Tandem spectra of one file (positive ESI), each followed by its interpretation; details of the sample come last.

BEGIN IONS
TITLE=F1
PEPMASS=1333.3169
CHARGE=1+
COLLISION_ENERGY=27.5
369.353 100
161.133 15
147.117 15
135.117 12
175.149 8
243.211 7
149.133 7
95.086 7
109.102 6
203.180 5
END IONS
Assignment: No annotation. RT 21.9 min.

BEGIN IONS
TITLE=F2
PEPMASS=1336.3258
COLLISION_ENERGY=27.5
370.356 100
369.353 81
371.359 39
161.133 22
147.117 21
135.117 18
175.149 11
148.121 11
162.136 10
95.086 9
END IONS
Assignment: Unassigned. RT 22.0 min.

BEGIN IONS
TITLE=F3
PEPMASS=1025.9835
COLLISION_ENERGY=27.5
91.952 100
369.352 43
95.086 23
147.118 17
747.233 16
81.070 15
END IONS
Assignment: No annotation. RT 22.0 min.

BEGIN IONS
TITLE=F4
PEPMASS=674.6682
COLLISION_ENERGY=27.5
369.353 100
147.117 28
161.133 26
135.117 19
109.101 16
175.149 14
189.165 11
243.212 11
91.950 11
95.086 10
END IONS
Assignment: Unassigned. RT 22.0 min.

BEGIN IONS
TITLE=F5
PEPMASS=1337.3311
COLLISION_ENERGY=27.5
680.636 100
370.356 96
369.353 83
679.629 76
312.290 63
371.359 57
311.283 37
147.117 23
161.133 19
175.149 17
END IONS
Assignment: No confident match or formula. The spectrum may be mixed. RT 22.0 min.

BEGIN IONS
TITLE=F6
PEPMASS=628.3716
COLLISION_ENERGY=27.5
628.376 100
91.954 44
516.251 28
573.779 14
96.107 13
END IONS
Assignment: Best ion formula, uncertain: C38H50N3O5+. RT 21.9 min.

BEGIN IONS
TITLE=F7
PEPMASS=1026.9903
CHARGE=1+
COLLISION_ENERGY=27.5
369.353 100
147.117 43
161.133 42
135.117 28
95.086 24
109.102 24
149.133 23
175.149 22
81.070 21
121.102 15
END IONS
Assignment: Unassigned. RT 21.9 min.

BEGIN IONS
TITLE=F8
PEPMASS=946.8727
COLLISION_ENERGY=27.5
95.086 100 C7H11+
675.628 98 C44H83O4+
81.070 72 C6H9+
83.086 72 C6H11+
237.223 55 C16H29O+
91.952 54
885.989 51
135.117 46 C10H15+
403.471 45
202.994 39
END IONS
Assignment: Best ion formula, uncertain: C60H116NO6+. RT 21.8 min.

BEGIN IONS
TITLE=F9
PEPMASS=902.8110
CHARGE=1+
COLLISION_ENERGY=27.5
603.538 100 C39H71O4+
91.952 56
265.254 27 C18H33O+
97.102 21 C7H13+
121.102 21 C9H13+
83.085 20 C6H11+
76.988 18 CHO4+
402.198 17
468.770 16
350.784 15
END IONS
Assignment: Best ion formula, uncertain: C57H108NO6+. RT 22.0 min.

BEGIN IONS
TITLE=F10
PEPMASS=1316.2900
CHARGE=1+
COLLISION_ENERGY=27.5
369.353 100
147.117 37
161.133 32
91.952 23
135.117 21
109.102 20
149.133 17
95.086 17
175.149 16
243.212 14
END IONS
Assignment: No confident match or formula. RT 22.0 min.

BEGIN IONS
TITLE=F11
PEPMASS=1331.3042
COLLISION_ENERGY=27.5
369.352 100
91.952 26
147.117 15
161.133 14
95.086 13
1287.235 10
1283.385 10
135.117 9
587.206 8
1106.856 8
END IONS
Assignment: Unassigned. RT 22.0 min.

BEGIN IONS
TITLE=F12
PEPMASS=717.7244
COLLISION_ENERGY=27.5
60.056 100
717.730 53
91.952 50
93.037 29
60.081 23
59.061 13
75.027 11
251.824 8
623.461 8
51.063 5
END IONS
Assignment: No confident match or formula. RT 21.9 min.

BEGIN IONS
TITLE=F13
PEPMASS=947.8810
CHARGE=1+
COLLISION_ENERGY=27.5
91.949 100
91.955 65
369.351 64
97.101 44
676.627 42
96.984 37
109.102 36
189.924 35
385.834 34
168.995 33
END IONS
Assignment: Best ion formula, uncertain: C60H116NO6+. The selected precursor is its M+1 isotope peak. RT 21.9 min.

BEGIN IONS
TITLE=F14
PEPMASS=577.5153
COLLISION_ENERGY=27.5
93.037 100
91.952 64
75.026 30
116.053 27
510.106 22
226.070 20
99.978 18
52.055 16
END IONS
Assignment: Best ion formula, uncertain: C37H69O4+. A better scan would help confirm this. Much of the strong signal is not assigned to this ion. RT 21.9 min.

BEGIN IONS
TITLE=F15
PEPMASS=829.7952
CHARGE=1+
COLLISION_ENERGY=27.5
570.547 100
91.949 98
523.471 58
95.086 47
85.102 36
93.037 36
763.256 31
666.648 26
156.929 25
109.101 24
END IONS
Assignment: No confident match or formula. RT 21.9 min.

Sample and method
MS platform: Thermo Q Exactive Orbitrap
Run type: blank
Title: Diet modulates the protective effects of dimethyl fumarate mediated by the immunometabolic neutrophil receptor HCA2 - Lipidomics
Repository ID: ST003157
